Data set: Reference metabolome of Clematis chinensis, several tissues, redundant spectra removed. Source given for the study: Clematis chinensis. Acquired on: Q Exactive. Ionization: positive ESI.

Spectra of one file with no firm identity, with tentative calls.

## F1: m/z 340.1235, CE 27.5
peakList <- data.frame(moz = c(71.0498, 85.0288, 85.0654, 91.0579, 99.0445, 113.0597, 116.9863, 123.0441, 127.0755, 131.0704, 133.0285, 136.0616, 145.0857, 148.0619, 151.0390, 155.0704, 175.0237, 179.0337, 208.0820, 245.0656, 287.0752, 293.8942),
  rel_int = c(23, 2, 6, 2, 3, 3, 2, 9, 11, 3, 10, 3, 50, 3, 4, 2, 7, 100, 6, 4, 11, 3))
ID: Small ions: 127.0755 C7H11O2+, 123.0441 C7H7O2+, 85.0654 C5H9O+, 71.0498 C4H7O+. No formula scored well. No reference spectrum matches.

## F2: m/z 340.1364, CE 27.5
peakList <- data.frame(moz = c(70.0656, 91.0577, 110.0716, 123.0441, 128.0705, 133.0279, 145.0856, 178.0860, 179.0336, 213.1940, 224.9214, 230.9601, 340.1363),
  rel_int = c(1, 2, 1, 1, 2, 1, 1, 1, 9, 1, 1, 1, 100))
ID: Small ions: 123.0441 C7H7O2+, 70.0656 C4H8N+. Candidate ion formulas, none certain: C14H23NNaO7+, score 0.42. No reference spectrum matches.

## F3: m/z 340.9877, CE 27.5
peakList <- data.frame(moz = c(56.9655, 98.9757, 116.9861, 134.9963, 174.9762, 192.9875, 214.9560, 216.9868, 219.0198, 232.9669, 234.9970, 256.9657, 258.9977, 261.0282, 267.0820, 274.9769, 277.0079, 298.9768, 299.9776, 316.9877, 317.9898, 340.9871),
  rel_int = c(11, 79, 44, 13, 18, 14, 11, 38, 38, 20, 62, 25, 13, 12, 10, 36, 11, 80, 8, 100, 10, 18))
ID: Reads as inorganic or metal-containing ion. Confidence 0.80.

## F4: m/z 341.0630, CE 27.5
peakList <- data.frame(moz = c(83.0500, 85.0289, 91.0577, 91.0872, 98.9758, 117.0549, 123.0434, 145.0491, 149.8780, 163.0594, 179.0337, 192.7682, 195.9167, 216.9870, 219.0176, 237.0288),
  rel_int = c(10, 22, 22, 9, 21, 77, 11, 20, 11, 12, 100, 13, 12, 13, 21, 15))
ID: Small ions: 117.0549 C5H9O3+, 91.0872 C3H11N2O+, 85.0289 C4H5O2+. Candidate ion formulas, none certain: C14H17N2O4S2+, score 0.11. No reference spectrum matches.

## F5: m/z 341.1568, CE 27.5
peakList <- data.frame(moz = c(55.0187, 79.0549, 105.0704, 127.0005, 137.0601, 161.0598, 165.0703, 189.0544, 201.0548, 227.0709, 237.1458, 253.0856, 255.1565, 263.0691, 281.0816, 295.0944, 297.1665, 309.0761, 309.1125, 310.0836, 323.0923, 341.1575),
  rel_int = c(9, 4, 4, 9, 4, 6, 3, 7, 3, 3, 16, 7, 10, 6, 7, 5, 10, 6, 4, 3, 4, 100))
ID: Best ion formula, uncertain: C15H26NaO7+. The call may need more than this one scan.

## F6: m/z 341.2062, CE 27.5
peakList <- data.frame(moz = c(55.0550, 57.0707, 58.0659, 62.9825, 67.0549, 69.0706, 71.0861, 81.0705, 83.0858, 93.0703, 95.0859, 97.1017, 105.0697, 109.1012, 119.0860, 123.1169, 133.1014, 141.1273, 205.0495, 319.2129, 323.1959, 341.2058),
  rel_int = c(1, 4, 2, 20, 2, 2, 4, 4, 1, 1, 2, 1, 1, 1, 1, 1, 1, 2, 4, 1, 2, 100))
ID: Mass differences fit H2O to 323.1959. Small ions: 109.1012 C8H13+, 105.0697 C8H9+, 95.0859 C7H11+, 93.0703 C7H9+, 83.0858 C6H11+, 81.0705 C6H9+, 71.0861 C5H11+, 69.0706 C5H9+, 67.0549 C5H7+, 58.0659 C3H8N+, 57.0707 C4H9+, 55.0550 C4H7+. No formula scored well. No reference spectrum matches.

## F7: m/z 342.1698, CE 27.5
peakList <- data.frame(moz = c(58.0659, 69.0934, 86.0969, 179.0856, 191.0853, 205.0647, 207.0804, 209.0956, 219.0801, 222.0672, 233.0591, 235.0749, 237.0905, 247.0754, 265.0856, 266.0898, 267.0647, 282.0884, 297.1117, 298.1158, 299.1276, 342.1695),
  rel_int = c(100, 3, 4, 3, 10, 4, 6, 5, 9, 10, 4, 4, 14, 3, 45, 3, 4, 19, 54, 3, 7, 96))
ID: The ion is C20H24NO4+. Likely class: Aporphines. Confidence 1.00.
Structure candidates for C20H23NO4 [M+H]+, most likely first: Magnoflorine, COc1cc2c3c(c1[O-])-c1c(ccc(OC)c1O)CC3[N+](C)(C)CC2, p=30% | other, p=70%
Peak assignments: m/z 58.0659 C3H8N+ | m/z 86.0969 C5H12N+ | m/z 191.0853 C15H11+ (C5H13NO4 lost) | m/z 207.0804 C15H11O+ (C5H13NO3 lost) | m/z 209.0956 C15H13O+ (C5H11NO3 lost) | m/z 222.0672 C15H10O2+• | m/z 237.0905 C16H13O2+ (C4H11NO2 lost) | m/z 265.0856 C17H13O3+ (C3H11NO lost) | m/z 282.0884 C17H14O4+• | m/z 297.1117 C18H17O4+ (C2H7N lost) | m/z 299.1276 C18H19O4+ (C2H5N lost) | m/z 342.1695 C20H24NO4+ precursor

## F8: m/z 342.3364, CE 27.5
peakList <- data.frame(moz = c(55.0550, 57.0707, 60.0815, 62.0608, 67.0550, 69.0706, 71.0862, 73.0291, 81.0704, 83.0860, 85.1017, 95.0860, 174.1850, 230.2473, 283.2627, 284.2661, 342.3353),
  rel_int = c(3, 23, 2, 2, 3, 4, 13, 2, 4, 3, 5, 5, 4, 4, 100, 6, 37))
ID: Likely hexadecanoylcholine, CCCCCCCCCCCCCCCC(=O)OCC[N+](C)(C)C or a close isomer (C21H44NO2, [M]+). Likely class: Organonitrogen compounds. Confidence 0.71.
Structure candidates for C21H44NO2 [M]+, most likely first: hexadecanoylcholine, CCCCCCCCCCCCCCCC(=O)OCC[N+](C)(C)C, p=71% | other, p=29%
Peak assignments: m/z 57.0707 C4H9+ | m/z 71.0862 C5H11+ | m/z 85.1017 C6H13+ | m/z 95.0860 C7H11+ | m/z 283.2627 C18H35O2+ (C3H9N lost) | m/z 342.3353 C21H44NO2+ precursor

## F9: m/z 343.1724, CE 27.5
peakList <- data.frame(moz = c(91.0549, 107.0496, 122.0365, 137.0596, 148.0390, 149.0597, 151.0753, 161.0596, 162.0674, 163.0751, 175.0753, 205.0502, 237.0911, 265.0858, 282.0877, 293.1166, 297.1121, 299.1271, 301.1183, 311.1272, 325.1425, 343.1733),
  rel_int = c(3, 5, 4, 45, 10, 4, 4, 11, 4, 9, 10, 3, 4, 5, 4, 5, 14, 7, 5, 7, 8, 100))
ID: Small ions: 107.0496 C7H7O+, 91.0549 C7H7+. No formula scored well. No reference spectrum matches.

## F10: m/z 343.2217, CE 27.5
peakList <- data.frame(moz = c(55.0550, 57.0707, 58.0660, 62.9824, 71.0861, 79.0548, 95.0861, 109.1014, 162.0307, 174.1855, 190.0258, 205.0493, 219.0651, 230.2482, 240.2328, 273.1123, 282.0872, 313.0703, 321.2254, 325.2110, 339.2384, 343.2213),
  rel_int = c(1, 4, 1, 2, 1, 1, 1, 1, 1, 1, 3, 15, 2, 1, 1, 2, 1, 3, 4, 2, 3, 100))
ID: Mass differences fit H2O to 325.2110. Small ions: 174.1855 C10H24NO+, 109.1014 C8H13+, 95.0861 C7H11+, 79.0548 C6H7+, 71.0861 C5H11+, 57.0707 C4H9+, 55.0550 C4H7+. No formula scored well. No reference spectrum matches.

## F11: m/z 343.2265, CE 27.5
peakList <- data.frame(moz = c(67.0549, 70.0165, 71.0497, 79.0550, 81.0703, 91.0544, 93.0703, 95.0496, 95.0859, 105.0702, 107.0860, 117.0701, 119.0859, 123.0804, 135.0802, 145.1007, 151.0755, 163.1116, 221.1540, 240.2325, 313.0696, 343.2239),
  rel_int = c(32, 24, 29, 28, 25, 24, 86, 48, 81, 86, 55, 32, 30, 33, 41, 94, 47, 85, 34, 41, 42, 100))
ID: Small ions: 145.1007 C11H13+, 119.0859 C9H11+, 117.0701 C9H9+, 107.0860 C8H11+, 105.0702 C8H9+, 95.0859 C7H11+, 95.0496 C6H7O+, 93.0703 C7H9+, 91.0544 C7H7+, 81.0703 C6H9+, 79.0550 C6H7+, 71.0497 C4H7O+, 67.0549 C5H7+. No formula scored well. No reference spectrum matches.

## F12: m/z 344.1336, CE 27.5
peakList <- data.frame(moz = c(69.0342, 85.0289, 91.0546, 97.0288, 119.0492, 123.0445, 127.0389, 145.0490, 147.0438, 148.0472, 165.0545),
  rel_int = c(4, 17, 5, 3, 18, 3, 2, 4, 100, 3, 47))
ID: [M+NH4]+ of C15H18O8; a weak lead is Coumaroyl Hexoside, O=C(C=Cc1ccc(O)cc1)OC1OC(CO)C(O)C(O)C1O or something close to it. Likely class: Cinnamic acids and derivatives. Confidence 0.55.
Structure candidates for C15H18O8 [M+NH4]+, most likely first: Coumaroyl Hexoside, O=C(C=Cc1ccc(O)cc1)OC1OC(CO)C(O)C(O)C1O, p=55% | O=C(C=Cc1ccccc1O)OC1OC(CO)C(O)C(O)C1O, p=5% | O=C(C=Cc1ccc(O)cc1)OCC1OC(O)C(O)C(O)C1O, p=4% | O=C(O)C=Cc1ccc(OC2OC(CO)C(O)C(O)C2O)cc1, p=4% | other, p=32%
Peak assignments: m/z 69.0342 C4H5O+ | m/z 85.0289 C4H5O2+ | m/z 91.0546 C7H7+ | m/z 119.0492 C8H7O+ | m/z 147.0438 C9H7O2+ (C6H15NO6 lost) | m/z 165.0545 C9H9O3+ (C6H13NO5 lost)

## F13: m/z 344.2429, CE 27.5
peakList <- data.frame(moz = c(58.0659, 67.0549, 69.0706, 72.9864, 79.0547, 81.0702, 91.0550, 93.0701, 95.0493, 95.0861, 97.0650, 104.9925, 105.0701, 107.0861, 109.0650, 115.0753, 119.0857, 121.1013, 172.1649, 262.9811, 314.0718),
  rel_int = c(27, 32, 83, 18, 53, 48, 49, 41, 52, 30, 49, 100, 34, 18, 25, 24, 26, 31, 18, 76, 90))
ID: The ion is C18H34NO5+. Confidence 0.94.
Peak assignments: m/z 67.0549 C5H7+ | m/z 69.0706 C5H9+ | m/z 79.0547 C6H7+ | m/z 81.0702 C6H9+ | m/z 91.0550 C7H7+ | m/z 93.0701 C7H9+ | m/z 95.0493 C6H7O+ | m/z 95.0861 C7H11+ | m/z 97.0650 C6H9O+ | m/z 105.0701 C8H9+ | m/z 107.0861 C8H11+ | m/z 109.0650 C7H9O+ | m/z 115.0753 C6H11O2+ | m/z 119.0857 C9H11+ | m/z 121.1013 C9H13+

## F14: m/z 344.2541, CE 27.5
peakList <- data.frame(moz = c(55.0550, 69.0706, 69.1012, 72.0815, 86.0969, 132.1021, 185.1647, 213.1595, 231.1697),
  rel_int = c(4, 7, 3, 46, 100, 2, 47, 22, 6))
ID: [M+H]+ of C17H33N3O4; a weak lead is Val-Leu-Ile, CCC(C)C(NC(=O)C(CC(C)C)NC(=O)C(N)C(C)C)C(=O)O or something close to it. Likely class: Polypeptides. Confidence 0.52.
Structure candidates for C17H33N3O4 [M+H]+, most likely first: Val-Ile-Ile, CCC(C)C(NC(=O)C(NC(=O)C(N)C(C)C)C(C)CC)C(=O)O, p=6% | Val-Ile-Leu, CCC(C)C(NC(=O)C(N)C(C)C)C(=O)NC(CC(C)C)C(=O)O, p=4% | Val-Leu-Ile, CCC(C)C(NC(=O)C(CC(C)C)NC(=O)C(N)C(C)C)C(=O)O, p=3% | other, p=87%
Peak assignments: m/z 69.0706 C5H9+ | m/z 72.0815 C4H10N+ | m/z 86.0969 C5H12N+ | m/z 185.1647 C10H21N2O+ (C7H13NO3 lost) | m/z 213.1595 C11H21N2O2+ (C6H13NO2 lost) | m/z 231.1697 C11H23N2O3+ (C6H11NO lost)

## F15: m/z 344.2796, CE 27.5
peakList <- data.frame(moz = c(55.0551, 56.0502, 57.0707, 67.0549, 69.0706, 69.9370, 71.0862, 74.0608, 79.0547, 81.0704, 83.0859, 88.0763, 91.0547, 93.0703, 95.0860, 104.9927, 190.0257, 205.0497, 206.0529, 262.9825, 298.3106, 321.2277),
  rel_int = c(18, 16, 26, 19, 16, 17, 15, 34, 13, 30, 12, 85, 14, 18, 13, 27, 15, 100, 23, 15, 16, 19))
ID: Best ion formula, uncertain: C19H38NO4+. Confidence 0.83.
Peak assignments: m/z 55.0551 C4H7+ | m/z 57.0707 C4H9+ | m/z 67.0549 C5H7+ | m/z 69.0706 C5H9+ | m/z 71.0862 C5H11+ | m/z 79.0547 C6H7+ | m/z 81.0704 C6H9+ | m/z 83.0859 C6H11+ | m/z 91.0547 C7H7+ | m/z 93.0703 C7H9+ | m/z 95.0860 C7H11+

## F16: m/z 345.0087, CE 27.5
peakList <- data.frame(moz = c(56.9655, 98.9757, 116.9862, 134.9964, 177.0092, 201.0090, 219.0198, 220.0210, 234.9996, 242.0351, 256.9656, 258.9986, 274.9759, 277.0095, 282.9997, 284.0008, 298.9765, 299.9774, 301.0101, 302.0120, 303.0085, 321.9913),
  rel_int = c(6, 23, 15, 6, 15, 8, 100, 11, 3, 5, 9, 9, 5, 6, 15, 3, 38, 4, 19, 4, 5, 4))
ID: Reads as metal adduct ion. Confidence 0.54.

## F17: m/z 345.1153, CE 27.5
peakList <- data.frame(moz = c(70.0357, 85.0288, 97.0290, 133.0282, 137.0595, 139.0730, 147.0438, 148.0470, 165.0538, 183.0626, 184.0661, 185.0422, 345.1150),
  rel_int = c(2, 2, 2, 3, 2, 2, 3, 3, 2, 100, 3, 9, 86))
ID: Likely formula C13H22O9 ([M+Na]+, ion C13H22NaO9+). Confidence 0.72.
Peak assignments: m/z 183.0626 C7H12NaO4+ (C6H10O5 lost) | m/z 185.0422 C6H10NaO5+ (C7H12O4 lost) | m/z 345.1150 C13H22NaO9+ precursor

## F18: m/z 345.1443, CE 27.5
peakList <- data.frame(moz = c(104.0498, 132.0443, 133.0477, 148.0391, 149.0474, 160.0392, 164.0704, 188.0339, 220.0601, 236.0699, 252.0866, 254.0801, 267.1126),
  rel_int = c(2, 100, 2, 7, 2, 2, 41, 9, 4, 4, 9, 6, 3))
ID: Likely formula C18H20N2O5 ([M+H]+, ion C18H21N2O5+). Confidence 0.79.
Peak assignments: m/z 132.0443 C8H6NO+ | m/z 148.0391 C8H6NO2+ (C10H15NO3 lost) | m/z 164.0704 C9H10NO2+ (C9H11NO3 lost) | m/z 188.0339 C10H6NO3+ (C8H15NO2 lost) | m/z 220.0601 C11H10NO4+ (C7H11NO lost) | m/z 236.0699 C15H10NO2+ (C3H11NO3 lost) | m/z 252.0866 C12H14NO5+ (C6H7N lost)

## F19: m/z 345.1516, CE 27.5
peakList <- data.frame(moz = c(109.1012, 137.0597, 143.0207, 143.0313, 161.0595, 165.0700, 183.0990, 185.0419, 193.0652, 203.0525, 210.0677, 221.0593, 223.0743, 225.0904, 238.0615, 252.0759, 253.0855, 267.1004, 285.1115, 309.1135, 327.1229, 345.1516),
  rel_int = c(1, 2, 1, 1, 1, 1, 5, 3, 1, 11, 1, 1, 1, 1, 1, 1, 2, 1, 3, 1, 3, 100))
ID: Best ion formula, uncertain: C14H26NaO8+. Confidence 0.79.
Peak assignments: m/z 109.1012 C8H13+ | m/z 137.0597 C8H9O2+ | m/z 143.0313 C4H8NaO4+ | m/z 161.0595 C10H9O2+ (C4H17NaO6 lost) | m/z 165.0700 C13H9+ (CH17NaO8 lost) | m/z 183.0990 C8H16NaO3+ (C6H10O5 lost) | m/z 185.0419 C6H10NaO5+ (C8H16O3 lost) | m/z 203.0525 C6H12NaO6+ (C8H14O2 lost) | m/z 345.1516 C14H26NaO8+ precursor

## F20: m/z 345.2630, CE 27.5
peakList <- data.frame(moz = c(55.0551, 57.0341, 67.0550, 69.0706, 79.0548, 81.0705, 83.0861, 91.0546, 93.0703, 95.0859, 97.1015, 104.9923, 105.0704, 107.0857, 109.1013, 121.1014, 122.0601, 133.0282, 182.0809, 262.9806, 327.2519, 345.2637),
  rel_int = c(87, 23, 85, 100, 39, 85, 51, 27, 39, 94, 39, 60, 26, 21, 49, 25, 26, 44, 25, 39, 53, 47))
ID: A weak lead: MG 16:1;O, C19H36O5, [M+H]+. Confidence 0.63.
Peak assignments: m/z 55.0551 C4H7+ | m/z 57.0341 C3H5O+ | m/z 67.0550 C5H7+ | m/z 69.0706 C5H9+ | m/z 79.0548 C6H7+ | m/z 81.0705 C6H9+ | m/z 83.0861 C6H11+ | m/z 91.0546 C7H7+ | m/z 93.0703 C7H9+ | m/z 95.0859 C7H11+ | m/z 97.1015 C7H13+ | m/z 105.0704 C8H9+ | m/z 107.0857 C8H11+ | m/z 109.1013 C8H13+ | m/z 121.1014 C9H13+ | m/z 327.2519 C19H35O4+ (H2O lost) | m/z 345.2637 C19H37O5+ precursor

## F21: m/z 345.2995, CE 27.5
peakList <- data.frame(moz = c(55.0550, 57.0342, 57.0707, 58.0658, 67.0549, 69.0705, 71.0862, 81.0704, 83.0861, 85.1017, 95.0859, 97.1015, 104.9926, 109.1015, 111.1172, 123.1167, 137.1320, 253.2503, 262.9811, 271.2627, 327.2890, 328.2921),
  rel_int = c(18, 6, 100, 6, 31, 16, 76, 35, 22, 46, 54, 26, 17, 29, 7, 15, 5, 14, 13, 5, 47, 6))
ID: Likely the lipid MG 17:0 (C20H40O4, [M+H]+). Confidence 0.77.
Peak assignments: m/z 55.0550 C4H7+ | m/z 57.0342 C3H5O+ | m/z 57.0707 C4H9+ | m/z 67.0549 C5H7+ | m/z 69.0705 C5H9+ | m/z 71.0862 C5H11+ | m/z 81.0704 C6H9+ | m/z 83.0861 C6H11+ | m/z 85.1017 C6H13+ | m/z 95.0859 C7H11+ | m/z 97.1015 C7H13+ | m/z 109.1015 C8H13+ | m/z 111.1172 C8H15+ | m/z 123.1167 C9H15+ | m/z 137.1320 C10H17+ | m/z 271.2627 C17H35O2+ (C3H6O2 lost) | m/z 327.2890 C20H39O3+ (H2O lost)

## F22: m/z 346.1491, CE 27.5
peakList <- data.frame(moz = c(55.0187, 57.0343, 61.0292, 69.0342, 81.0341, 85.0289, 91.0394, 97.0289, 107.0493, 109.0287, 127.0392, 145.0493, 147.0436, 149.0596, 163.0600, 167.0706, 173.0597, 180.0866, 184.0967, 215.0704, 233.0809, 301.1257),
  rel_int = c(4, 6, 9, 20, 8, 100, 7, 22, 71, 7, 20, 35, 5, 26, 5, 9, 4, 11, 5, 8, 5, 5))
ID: [M+NH4]+ of C15H20O8; a weak lead is O=C(O)CCc1ccc(OC2OC(CO)C(O)C(O)C2O)cc1 or something close to it. Likely class: Organooxygen compounds. Confidence 0.62.
Structure candidates for C15H20O8 [M+NH4]+, most likely first: O=C(O)CCc1ccc(OC2OC(CO)C(O)C(O)C2O)cc1, p=62% | COC(=O)Cc1ccc(OC2OC(CO)C(O)C(O)C2O)cc1, p=4% | other, p=34%
Peak assignments: m/z 55.0187 C3H3O+ | m/z 57.0343 C3H5O+ | m/z 61.0292 C2H5O2+ | m/z 69.0342 C4H5O+ | m/z 81.0341 C5H5O+ | m/z 85.0289 C4H5O2+ | m/z 91.0394 C3H7O3+ | m/z 97.0289 C5H5O2+ | m/z 107.0493 C7H7O+ | m/z 109.0287 C6H5O2+ | m/z 127.0392 C6H7O3+ | m/z 145.0493 C6H9O4+ | m/z 147.0436 C9H7O2+ (C6H17NO6 lost) | m/z 149.0596 C9H9O2+ (C6H15NO6 lost) | m/z 163.0600 C6H11O5+ (C9H13NO3 lost) | m/z 167.0706 C9H11O3+ (C6H13NO5 lost) | m/z 173.0597 C11H9O2+ (C4H15NO6 lost) | m/z 180.0866 C6H14NO5+ (C9H10O3 lost) | m/z 184.0967 C9H14NO3+ (C6H10O5 lost) | m/z 215.0704 C13H11O3+ (C2H13NO5 lost) | m/z 233.0809 C13H13O4+ (C2H11NO4 lost)
